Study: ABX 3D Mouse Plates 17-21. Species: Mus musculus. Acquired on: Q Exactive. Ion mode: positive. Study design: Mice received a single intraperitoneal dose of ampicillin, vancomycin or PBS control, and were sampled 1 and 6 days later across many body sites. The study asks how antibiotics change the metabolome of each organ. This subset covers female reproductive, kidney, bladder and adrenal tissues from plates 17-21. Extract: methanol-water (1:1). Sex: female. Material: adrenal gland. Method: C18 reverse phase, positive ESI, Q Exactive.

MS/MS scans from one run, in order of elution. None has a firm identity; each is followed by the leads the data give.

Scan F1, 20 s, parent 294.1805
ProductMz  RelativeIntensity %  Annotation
72.965  2
84.081  88  C5H10N+
101.107  7  C5H13N2+ loss of C10H11NO3
120.081  100  C8H10N+ loss of C7H14N2O3
129.102  85  C6H13N2O+ loss of C9H11NO2
130.086  71  C6H12NO2+ loss of C9H12N2O
141.181  3
147.113  76  C6H15N2O2+ loss of C9H9NO
174.116  3
199.990  4
231.147  4
276.171  6  C15H22N3O2+ loss of H2O
294.181  46  C15H24N3O3+ (precursor)
-> [M+H]+ of C15H23N3O3; probably phenylalanyllysine, NCCCCC(NC(=O)C(N)Cc1ccccc1)C(=O)O or a near isomer. Likely class: Carboxylic acids and derivatives. Confidence 0.73.
Candidates for C15H23N3O3 [M+H]+, with the chance of each: phenylalanyllysine, NCCCCC(NC(=O)C(N)Cc1ccccc1)C(=O)O (0.73); none of these (0.27)

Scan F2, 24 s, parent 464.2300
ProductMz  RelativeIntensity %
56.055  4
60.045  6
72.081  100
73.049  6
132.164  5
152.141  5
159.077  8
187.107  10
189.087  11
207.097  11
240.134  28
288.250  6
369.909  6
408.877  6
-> Low-mass fragments fit 72.081 C4H10N+, 60.045 C2H6NO+. Formula: undetermined. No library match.

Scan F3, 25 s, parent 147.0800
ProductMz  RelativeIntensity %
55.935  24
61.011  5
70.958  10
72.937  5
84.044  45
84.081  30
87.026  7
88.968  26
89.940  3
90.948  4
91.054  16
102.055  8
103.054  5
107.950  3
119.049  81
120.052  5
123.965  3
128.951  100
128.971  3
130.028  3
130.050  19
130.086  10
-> Neutral losses: C2H4 to 119.049. Low-mass fragments fit 91.054 C7H7+, 84.081 C5H10N+. Possible markers: 91.054 (benzyl or tropylium), 84.081 (lysine or pipecolate immonium). Formula: undetermined. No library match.
